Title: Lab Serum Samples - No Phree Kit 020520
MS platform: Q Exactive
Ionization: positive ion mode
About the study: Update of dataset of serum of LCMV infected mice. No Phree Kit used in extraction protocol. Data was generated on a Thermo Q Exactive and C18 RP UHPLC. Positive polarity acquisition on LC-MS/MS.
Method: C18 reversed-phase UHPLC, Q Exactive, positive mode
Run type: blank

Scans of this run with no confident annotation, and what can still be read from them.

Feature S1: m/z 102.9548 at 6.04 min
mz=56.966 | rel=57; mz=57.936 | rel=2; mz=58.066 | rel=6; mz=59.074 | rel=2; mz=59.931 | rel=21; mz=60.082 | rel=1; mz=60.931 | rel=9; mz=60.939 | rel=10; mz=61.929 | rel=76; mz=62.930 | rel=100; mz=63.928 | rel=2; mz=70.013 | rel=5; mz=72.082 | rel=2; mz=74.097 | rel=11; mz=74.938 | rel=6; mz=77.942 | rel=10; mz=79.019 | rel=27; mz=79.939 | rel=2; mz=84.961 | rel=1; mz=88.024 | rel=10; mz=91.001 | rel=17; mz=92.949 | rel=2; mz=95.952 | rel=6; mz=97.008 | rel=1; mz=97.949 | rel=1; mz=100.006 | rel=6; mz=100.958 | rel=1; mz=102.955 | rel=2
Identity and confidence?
Reads as inorganic or metal-containing ion. Estimated probability 0.80.

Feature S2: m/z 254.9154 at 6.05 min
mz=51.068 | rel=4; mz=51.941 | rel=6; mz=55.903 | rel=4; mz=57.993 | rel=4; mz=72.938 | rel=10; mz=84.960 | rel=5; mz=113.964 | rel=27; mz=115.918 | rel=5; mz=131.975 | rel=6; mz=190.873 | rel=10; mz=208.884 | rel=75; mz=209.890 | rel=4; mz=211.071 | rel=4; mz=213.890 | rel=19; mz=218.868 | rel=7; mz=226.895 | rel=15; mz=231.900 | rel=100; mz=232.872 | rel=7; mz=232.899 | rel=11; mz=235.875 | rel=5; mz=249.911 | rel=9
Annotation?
Reads as inorganic or metal-containing ion. Estimated probability 0.80.

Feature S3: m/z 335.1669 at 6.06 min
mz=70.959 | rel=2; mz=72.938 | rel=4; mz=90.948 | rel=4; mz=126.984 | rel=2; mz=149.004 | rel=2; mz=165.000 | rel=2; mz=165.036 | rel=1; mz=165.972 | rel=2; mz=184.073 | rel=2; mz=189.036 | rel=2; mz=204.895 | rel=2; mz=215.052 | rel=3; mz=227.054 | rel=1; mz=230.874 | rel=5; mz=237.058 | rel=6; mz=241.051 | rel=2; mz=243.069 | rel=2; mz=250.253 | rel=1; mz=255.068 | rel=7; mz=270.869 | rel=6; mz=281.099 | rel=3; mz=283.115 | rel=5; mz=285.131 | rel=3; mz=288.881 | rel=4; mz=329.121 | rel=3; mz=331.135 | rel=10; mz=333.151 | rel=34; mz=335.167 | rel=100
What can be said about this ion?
Probably not a sample metabolite as such: iron adduct ion, FeC18H31O2+. This scan alone may not settle the call. Estimated probability 0.75.

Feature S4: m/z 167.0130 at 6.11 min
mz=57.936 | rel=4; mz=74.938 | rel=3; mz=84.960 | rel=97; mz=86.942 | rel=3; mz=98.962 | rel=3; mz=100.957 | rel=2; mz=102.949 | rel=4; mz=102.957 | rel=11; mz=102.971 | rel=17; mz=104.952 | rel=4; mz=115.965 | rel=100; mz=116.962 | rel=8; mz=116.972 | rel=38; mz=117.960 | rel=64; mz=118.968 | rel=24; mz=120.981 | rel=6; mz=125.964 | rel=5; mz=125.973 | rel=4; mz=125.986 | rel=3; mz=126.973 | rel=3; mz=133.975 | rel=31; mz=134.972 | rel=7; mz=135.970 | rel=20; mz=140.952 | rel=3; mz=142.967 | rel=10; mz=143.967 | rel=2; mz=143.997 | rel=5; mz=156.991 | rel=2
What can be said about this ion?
Reads as inorganic or metal-containing ion. Estimated probability 0.80.

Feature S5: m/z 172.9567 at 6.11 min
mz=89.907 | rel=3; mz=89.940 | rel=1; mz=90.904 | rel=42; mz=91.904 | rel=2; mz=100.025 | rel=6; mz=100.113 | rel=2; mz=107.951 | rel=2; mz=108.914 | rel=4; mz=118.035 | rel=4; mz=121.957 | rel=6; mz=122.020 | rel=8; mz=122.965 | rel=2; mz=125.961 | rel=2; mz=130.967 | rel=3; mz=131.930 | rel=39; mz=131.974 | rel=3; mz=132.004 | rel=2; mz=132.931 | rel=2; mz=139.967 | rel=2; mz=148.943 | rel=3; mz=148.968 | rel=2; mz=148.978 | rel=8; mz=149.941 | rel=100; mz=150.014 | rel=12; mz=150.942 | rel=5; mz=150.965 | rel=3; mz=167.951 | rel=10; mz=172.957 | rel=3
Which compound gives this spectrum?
Reads as inorganic or metal-containing ion. Estimated probability 0.80.

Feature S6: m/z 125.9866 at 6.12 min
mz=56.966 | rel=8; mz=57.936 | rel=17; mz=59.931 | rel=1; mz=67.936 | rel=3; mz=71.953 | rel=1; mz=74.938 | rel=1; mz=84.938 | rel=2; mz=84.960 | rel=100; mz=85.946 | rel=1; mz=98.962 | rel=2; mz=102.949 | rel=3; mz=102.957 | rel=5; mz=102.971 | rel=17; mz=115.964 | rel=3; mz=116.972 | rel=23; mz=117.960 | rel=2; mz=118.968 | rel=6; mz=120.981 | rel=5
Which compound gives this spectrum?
Reads as inorganic or metal-containing ion. Estimated probability 0.80.

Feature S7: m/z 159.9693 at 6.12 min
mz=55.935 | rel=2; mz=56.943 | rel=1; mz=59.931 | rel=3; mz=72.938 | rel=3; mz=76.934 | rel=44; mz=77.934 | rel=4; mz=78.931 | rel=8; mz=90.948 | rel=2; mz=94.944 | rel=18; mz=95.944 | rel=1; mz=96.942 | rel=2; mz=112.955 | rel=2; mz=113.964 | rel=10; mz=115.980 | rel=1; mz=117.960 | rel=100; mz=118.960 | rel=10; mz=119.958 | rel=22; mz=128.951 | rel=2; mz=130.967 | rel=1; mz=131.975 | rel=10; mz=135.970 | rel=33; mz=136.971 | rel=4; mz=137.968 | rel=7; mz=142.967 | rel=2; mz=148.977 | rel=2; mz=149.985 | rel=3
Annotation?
Reads as inorganic or metal-containing ion. Estimated probability 0.80.

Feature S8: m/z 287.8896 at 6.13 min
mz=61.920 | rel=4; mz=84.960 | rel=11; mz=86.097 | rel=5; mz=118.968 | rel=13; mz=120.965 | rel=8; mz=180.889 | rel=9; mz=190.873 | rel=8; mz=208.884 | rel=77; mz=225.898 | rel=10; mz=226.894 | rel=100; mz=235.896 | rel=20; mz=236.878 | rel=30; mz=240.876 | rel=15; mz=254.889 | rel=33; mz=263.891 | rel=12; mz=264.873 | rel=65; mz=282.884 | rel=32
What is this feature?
Reads as inorganic or metal-containing ion. Estimated probability 0.80.

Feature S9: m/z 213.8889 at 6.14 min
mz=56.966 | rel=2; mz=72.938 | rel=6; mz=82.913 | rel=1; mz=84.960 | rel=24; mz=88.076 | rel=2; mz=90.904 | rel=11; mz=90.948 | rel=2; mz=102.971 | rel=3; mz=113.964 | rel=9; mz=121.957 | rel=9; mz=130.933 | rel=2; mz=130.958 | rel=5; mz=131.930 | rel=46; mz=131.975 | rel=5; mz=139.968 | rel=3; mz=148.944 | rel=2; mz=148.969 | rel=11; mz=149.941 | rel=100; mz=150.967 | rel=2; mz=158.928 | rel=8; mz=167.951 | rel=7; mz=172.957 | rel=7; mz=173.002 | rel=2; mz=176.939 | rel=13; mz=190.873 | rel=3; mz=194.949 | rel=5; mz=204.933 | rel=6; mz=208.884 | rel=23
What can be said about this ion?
Reads as inorganic or metal-containing ion. Estimated probability 0.80.

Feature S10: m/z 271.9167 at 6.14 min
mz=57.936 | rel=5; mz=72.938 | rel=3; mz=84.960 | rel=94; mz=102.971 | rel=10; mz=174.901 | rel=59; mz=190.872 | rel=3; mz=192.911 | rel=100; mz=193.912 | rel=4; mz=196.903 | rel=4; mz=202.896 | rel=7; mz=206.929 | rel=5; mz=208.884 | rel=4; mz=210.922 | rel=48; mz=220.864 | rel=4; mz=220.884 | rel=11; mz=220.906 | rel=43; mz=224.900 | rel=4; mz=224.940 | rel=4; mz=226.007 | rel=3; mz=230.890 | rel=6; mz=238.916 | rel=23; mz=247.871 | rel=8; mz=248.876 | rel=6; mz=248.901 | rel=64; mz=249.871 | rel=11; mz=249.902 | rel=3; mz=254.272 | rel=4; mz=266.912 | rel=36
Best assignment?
Reads as inorganic or metal-containing ion. Estimated probability 0.80.

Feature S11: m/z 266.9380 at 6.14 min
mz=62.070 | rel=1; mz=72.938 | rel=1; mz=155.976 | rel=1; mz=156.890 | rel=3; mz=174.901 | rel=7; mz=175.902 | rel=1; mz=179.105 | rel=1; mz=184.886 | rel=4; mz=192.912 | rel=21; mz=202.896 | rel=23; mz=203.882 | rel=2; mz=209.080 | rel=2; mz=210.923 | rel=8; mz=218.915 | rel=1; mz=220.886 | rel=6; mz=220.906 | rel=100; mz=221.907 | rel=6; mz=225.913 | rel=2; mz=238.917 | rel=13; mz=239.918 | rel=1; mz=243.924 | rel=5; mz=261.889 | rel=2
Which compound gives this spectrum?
Reads as inorganic or metal-containing ion. Estimated probability 0.80.

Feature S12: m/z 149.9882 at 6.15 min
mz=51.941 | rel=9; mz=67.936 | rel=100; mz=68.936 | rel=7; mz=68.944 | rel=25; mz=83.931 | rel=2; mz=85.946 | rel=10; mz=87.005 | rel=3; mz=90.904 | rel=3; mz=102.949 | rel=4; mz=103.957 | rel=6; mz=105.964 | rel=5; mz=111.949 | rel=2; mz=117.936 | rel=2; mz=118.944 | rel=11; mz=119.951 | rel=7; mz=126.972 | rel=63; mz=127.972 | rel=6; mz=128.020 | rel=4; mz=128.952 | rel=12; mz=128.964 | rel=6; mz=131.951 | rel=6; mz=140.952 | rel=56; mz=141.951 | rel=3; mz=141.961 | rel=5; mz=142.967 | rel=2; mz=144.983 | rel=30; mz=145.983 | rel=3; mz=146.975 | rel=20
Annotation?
Reads as inorganic or metal-containing ion. Estimated probability 0.80.

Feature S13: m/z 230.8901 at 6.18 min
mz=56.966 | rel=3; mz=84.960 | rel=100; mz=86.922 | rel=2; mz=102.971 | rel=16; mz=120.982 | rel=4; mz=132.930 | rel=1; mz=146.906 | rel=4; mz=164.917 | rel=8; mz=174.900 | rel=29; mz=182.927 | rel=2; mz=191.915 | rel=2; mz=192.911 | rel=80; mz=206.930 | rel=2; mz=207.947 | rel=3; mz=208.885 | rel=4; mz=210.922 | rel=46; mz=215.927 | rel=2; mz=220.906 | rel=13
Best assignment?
Reads as inorganic or metal-containing ion. Estimated probability 0.80.

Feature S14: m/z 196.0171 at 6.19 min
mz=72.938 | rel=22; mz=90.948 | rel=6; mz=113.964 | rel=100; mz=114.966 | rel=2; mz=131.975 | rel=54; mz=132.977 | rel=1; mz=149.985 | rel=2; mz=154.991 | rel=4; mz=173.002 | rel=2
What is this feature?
Reads as inorganic or metal-containing ion. Estimated probability 0.80.

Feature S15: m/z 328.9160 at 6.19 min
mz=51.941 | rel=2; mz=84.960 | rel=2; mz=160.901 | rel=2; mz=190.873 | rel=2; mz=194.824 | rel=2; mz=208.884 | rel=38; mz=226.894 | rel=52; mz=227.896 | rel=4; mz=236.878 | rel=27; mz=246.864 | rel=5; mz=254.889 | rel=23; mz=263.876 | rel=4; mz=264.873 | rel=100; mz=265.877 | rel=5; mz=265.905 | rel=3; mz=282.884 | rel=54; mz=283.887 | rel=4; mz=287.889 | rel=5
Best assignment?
Reads as inorganic or metal-containing ion. Estimated probability 0.80.

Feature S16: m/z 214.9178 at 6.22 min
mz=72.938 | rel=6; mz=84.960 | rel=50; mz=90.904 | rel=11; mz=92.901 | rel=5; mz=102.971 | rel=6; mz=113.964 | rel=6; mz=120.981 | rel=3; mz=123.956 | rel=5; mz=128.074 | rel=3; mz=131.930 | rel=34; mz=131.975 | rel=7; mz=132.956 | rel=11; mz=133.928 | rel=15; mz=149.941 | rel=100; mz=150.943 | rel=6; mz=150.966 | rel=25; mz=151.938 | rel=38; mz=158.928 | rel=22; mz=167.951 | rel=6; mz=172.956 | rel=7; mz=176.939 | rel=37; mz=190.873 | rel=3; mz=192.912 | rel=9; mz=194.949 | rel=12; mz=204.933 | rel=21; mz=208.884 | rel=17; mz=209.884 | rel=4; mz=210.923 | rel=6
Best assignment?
Reads as inorganic or metal-containing ion. Estimated probability 0.80.

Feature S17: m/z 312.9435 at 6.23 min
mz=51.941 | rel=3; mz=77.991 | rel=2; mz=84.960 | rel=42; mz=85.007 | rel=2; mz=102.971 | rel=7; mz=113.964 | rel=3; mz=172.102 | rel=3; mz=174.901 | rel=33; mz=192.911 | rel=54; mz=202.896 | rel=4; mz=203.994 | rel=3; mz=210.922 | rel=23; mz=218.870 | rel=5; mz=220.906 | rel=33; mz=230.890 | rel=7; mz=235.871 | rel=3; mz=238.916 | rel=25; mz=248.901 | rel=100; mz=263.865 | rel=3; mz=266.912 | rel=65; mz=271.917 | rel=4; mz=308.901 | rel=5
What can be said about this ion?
Reads as inorganic or metal-containing ion. Estimated probability 0.80.

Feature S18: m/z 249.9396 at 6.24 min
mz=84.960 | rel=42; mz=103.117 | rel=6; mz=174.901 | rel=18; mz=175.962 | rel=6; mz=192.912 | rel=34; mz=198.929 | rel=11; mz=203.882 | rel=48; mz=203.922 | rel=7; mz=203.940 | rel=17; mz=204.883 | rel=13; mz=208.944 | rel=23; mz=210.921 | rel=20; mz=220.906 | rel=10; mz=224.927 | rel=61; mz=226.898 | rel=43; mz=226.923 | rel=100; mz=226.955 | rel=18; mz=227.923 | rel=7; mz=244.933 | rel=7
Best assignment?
Reads as inorganic or metal-containing ion. Estimated probability 0.80.

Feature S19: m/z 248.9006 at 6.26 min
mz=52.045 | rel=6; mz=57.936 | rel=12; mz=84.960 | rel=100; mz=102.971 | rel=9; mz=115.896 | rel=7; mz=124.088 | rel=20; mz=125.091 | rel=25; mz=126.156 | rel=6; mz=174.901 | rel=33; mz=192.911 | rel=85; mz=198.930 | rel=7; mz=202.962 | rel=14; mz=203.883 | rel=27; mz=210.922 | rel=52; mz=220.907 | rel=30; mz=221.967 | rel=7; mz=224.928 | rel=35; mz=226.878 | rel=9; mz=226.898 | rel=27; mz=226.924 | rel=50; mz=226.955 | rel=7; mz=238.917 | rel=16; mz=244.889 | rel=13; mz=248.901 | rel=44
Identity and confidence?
Reads as inorganic or metal-containing ion. Estimated probability 0.80.
